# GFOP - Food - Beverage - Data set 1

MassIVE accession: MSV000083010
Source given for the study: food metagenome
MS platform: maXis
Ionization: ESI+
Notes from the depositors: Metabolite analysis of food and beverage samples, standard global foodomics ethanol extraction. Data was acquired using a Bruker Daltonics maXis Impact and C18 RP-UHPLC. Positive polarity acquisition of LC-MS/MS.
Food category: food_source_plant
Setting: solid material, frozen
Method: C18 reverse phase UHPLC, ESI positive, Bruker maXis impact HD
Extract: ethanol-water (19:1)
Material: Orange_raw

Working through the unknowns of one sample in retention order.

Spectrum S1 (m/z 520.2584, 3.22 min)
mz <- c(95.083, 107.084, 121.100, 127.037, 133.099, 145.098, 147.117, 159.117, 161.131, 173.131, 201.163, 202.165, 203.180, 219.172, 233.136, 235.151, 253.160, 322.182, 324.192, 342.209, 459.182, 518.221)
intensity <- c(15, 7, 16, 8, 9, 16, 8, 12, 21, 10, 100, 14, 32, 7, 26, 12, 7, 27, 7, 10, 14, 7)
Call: Ion formula probably C24H42NO9S+.
Peaks:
107.084 C8H11+
121.100 C9H13+
127.037 C6H7O3+
133.099 C10H13+
147.117 C11H15+
161.131 C12H17+
173.131 C13H17+
201.163 C15H21+
219.172 C15H23O+
233.136 C11H21O5+
253.160 C15H25OS+
324.192 C21H26NO2+

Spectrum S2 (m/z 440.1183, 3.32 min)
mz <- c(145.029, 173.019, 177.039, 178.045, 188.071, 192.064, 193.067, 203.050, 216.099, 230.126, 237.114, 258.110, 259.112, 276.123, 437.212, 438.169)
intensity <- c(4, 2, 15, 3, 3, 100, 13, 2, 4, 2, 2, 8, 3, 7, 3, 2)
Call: Ion C19H22NO11+, likely [M+H]+ of C19H21NO11; structure open. Likely class: Organooxygen compounds.
Peaks:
177.039 C6H9O6+
192.064 C10H10NO3+
216.099 C13H14NO2+
258.110 C15H16NO3+
276.123 C15H18NO4+

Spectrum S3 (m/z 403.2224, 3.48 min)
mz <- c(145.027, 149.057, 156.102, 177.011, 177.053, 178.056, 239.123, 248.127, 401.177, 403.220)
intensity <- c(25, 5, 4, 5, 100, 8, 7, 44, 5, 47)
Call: Ion formula probably C22H31N2O5+.
Peaks:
145.027 C9H5O2+
149.057 C9H9O2+
156.102 C8H14NO2+
177.053 C10H9O3+
248.127 C14H18NO3+
403.220 C22H31N2O5+ precursor

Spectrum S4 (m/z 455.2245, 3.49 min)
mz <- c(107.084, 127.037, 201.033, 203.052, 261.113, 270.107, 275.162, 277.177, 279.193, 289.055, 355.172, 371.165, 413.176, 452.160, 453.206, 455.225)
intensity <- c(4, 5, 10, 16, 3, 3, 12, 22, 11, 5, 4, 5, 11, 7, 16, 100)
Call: Ion C21H36NaO9+, likely [M+Na]+ of C21H36O9; structure open.
Peaks:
203.052 C6H12NaO6+
275.162 C15H24NaO3+
413.176 C18H30NaO9+ (C3H6 lost)
455.225 C21H36NaO9+ precursor

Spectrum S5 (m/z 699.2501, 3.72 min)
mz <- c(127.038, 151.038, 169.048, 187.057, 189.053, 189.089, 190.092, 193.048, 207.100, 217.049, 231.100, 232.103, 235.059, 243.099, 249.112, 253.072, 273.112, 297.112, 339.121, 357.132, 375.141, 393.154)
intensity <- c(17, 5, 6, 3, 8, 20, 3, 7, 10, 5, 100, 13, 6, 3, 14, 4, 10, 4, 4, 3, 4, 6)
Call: Ion formula probably C32H43O17+.
Peaks:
127.038 C6H7O3+
151.038 C8H7O3+
169.048 C8H9O4+
189.053 C11H9O3+
189.089 C12H13O2+
193.048 C10H9O4+
207.100 C12H15O3+
217.049 C12H9O4+
231.100 C14H15O3+
235.059 C12H11O5+
249.112 C14H17O4+
273.112 C16H17O4+
339.121 C20H19O5+
393.154 C20H25O8+

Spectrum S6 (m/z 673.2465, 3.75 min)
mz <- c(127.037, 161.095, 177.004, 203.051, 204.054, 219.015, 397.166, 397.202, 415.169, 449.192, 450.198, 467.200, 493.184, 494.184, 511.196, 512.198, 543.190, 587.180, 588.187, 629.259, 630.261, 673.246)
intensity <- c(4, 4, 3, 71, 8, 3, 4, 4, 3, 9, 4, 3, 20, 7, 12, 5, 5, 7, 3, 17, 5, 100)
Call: [M+Na]+ of C32H42O14; a weak lead is CC1(C)OC2CC(=O)OCC23C1CC(=O)C1(C)C3CCC(C)(C(OC2OC(CO)C(O)C(O)C2O)c2ccoc2)C12OC2C(=O)O or something close to it. Likely class: Prenol lipids.
Ranked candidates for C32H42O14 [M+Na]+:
CC1(C)OC2CC(=O)OCC23C1CC(=O)C1(C)C3CCC(C)(C(OC2OC(CO)C(O)C(O)C2O)c2ccoc2)C12OC2C(=O)O, p=0.54
Ichangin 4-glucoside, CC(C)(O)C1CC(=O)C2(C)C(CCC3(C)C(c4ccoc4)OC(=O)C4OC432)C12COC(=O)CC2OC1OC(CO)C(O)C(O)C1O, p=0.05
not listed, p=0.41
Peaks:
127.037 C6H7O3+
161.095 C11H13O+
203.051 C6H12NaO6+
397.202 C17H33O10+
673.246 C32H42NaO14+ precursor

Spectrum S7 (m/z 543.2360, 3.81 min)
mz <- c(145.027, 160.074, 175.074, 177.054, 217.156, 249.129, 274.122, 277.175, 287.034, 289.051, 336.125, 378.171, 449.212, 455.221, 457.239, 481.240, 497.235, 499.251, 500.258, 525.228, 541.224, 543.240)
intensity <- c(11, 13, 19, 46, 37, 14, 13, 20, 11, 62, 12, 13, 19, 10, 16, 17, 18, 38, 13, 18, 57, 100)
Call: Ion C24H40NaO12+, likely [M+Na]+ of C24H40O12; structure open. This scan alone may not settle the call.
Peaks:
145.027 C9H5O2+
175.074 C11H11O2+
177.054 C10H9O3+
277.175 C15H26NaO3+
289.051 C9H14NaO9+
481.240 C23H38NaO9+ (CH2O3 lost)
497.235 C23H38NaO10+ (CH2O2 lost)
499.251 C23H40NaO10+ (CO2 lost)
525.228 C24H38NaO11+ (H2O lost)
543.240 C24H40NaO12+ precursor

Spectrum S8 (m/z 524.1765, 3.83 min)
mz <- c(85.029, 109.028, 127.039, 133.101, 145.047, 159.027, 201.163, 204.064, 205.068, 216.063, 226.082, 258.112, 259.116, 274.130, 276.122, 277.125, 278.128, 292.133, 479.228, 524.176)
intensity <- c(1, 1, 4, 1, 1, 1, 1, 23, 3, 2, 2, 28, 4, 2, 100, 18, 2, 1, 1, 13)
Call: Candidate ion formulas, none certain: C24H30NO12+ (92% of fragment height).

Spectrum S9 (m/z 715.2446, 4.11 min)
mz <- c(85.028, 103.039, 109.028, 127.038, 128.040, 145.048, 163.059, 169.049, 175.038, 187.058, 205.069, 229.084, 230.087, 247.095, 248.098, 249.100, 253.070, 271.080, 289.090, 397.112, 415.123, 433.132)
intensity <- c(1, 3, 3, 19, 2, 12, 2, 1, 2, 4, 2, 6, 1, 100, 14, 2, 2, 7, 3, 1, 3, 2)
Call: Ion formula probably C32H43O18+.
Peaks:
127.038 C6H7O3+
145.048 C6H9O4+
229.084 C14H13O3+
247.095 C14H15O4+
271.080 C12H15O7+

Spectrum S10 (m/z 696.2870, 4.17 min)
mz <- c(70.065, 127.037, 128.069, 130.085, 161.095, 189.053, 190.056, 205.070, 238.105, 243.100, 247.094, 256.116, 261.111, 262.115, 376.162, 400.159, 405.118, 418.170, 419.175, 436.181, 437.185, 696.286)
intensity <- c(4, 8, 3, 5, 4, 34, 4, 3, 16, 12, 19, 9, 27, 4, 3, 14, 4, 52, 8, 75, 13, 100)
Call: Ion C33H46NO15+, likely [M+H]+ of C33H45NO15; structure open.
Peaks:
70.065 C4H8N+
127.037 C6H7O3+
128.069 C6H10NO2+
130.085 C6H12NO2+
161.095 C11H13O+
189.053 C11H9O3+
205.070 C8H13O6+
238.105 C12H16NO4+
243.100 C15H15O3+
247.094 C14H15O4+
256.116 C12H18NO5+
261.111 C15H17O4+
400.159 C18H26NO9+
418.170 C18H28NO10+
436.181 C18H30NO11+
696.286 C33H46NO15+ precursor

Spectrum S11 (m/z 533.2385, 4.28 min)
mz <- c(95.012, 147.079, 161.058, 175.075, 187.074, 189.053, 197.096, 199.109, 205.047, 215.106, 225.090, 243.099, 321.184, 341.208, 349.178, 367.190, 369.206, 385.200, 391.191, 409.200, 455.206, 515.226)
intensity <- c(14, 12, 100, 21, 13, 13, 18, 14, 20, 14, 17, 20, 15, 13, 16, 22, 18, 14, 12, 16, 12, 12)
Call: [M+H]+ of C28H36O10; a weak lead is Nomilinic acid, CC(=O)OC(CC(=O)O)C1(C)C(C(C)(C)O)CC(=O)C2(C)C1CCC1(C)C(c3ccoc3)OC(=O)C3OC312 or something close to it.
Ranked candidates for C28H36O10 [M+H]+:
Nomilinic acid, CC(=O)OC(CC(=O)O)C1(C)C(C(C)(C)O)CC(=O)C2(C)C1CCC1(C)C(c3ccoc3)OC(=O)C3OC312, p=0.46
CC(=O)OC(C)(C)C1C(=O)CC2(C)C(CCC3(C)C(c4ccoc4)OC(=O)C4OC432)C1(C)C(O)CC(=O)O, p=0.06
CC(=O)OC1CC2C(C)(C)OC(=O)CC(O)C2(C)C2C(O)CC3(C)C(c4ccoc4)OC(=O)C4OC43C12C, p=0.05
not listed, p=0.43
Peaks:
95.012 C5H3O2+
147.079 C10H11O+
161.058 C10H9O2+
175.075 C11H11O2+
187.074 C12H11O2+
189.053 C11H9O3+
197.096 C14H13O+
199.109 C14H15O+
205.047 C11H9O4+
215.106 C14H15O2+
225.090 C15H13O2+
243.099 C15H15O3+
321.184 C22H25O2+
341.208 C22H29O3+
349.178 C23H25O3+
367.190 C23H27O4+
385.200 C23H29O5+
391.191 C18H31O9+
409.200 C25H29O5+
455.206 C26H31O7+ (C2H6O3 lost)
515.226 C28H35O9+ (H2O lost)

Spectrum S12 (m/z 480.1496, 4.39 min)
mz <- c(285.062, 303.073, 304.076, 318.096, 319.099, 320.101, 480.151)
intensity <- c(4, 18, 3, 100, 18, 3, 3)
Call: Ion C22H26NO11+, likely [M+H]+ of C22H25NO11; structure open. Likely class: Quinolines and derivatives.
Peaks:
318.096 C16H16NO6+
480.151 C22H26NO11+ precursor

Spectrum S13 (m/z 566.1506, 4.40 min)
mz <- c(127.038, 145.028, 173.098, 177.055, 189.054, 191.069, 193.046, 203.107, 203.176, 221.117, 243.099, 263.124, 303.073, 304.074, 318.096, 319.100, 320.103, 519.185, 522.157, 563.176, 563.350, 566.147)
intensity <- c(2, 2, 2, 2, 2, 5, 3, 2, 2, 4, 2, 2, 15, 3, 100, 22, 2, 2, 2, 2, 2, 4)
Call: Ion formula probably C25H28NO14+.
Peaks:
191.069 C11H11O3+
221.117 C13H17O3+
318.096 C16H16NO6+
566.147 C25H28NO14+ precursor

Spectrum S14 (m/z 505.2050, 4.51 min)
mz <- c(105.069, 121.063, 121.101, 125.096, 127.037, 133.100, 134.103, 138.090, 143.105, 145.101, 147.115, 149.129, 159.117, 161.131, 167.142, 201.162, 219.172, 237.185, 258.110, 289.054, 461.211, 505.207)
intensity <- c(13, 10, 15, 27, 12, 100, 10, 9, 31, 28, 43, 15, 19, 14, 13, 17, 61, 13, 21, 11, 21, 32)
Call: By mass alone: 159.117 C12H15+, 145.101 C11H13+, 121.101 C9H13+, 105.069 C8H9+.

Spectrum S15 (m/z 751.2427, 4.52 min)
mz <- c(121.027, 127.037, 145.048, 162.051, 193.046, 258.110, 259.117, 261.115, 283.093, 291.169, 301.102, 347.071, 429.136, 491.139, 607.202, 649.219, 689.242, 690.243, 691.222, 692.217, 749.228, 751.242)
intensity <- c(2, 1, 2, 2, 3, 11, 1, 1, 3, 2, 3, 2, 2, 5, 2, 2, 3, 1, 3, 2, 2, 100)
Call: Precursor loses C2H4O2 to 691.222.

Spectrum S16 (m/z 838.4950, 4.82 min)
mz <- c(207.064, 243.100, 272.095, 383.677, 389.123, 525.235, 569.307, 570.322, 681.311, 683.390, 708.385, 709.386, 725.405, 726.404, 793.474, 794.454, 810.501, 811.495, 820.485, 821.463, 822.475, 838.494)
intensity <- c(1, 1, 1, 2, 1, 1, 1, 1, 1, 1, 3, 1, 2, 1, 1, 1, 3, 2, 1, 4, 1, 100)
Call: Precursor loses NH3 to 821.463, H2O to 820.485, CO to 810.501, CH3NO to 793.474.

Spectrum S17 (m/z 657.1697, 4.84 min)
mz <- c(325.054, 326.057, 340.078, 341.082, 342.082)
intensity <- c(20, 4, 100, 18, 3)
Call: Ion C32H30N2NaO12+, likely [2M+Na]+ of C16H15NO6; structure open. Another ion of the same compound would help confirm this.

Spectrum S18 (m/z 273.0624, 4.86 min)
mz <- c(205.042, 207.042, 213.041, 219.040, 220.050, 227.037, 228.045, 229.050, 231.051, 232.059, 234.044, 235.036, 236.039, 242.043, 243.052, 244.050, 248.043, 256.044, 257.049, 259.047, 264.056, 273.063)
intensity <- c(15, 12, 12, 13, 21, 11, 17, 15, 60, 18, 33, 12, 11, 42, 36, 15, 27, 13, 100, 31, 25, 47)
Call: Precursor loses CH2O to 243.052, C2H2O to 231.051, C2H4O2 to 213.041.

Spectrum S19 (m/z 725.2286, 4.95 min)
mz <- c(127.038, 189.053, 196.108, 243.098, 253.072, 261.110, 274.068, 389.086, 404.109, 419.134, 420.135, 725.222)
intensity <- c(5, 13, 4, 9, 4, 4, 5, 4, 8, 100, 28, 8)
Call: [M+H]+ of C33H40O18; a weak lead is Natsudaidain 3-(4-O-3-hydroxy-3-methylglutaroylglucoside), COc1ccc(-c2oc3c(OC)c(OC)c(OC)c(OC)c3c(=O)c2OC2OC(CO)C(OC(=O)CC(C)(O)CC(=O)O)C(O)C2O)cc1OC or something close to it. Likely class: Flavonoids.
Ranked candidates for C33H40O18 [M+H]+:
Natsudaidain 3-(4-O-3-hydroxy-3-methylglutaroylglucoside), COc1ccc(-c2oc3c(OC)c(OC)c(OC)c(OC)c3c(=O)c2OC2OC(CO)C(OC(=O)CC(C)(O)CC(=O)O)C(O)C2O)cc1OC, p=0.43
COc1ccc(-c2oc3c(OC)c(OC)c(OC)c(OC)c3c(=O)c2OC2OC(COC(=O)CC(C)(O)CC(=O)O)C(O)C(O)C2O)cc1OC, p=0.36
not listed, p=0.21
Peaks:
127.038 C6H7O3+
189.053 C11H9O3+
243.098 C15H15O3+
389.086 C19H17O9+
725.222 C33H41O18+ precursor

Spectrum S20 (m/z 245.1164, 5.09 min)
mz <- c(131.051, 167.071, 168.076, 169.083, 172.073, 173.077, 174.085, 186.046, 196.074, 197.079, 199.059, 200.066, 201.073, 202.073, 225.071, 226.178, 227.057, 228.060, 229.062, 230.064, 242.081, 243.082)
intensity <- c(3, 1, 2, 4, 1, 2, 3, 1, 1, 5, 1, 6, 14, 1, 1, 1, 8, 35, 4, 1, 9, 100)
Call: Composition C15H17O3+; not identified further. Another ion of the same compound would help confirm this. Much of the strong signal is not assigned to this ion.

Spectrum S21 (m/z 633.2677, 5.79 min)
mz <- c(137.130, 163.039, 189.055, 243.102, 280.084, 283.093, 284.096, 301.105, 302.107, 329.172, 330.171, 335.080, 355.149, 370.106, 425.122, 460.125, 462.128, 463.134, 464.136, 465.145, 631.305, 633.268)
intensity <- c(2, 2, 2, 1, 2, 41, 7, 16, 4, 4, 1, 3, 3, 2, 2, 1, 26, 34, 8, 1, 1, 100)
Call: Ion formula probably C34H42NaO10+. Another ion of the same compound would help confirm this.
Peaks:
163.039 C9H7O3+
425.122 C23H21O8+
633.268 C34H42NaO10+ precursor

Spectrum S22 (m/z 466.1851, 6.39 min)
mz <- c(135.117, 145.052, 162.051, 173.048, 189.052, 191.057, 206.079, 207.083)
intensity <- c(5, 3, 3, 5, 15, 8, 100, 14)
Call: Candidate ion formulas, none certain: C23H32NO7S+ (100% of fragment height).
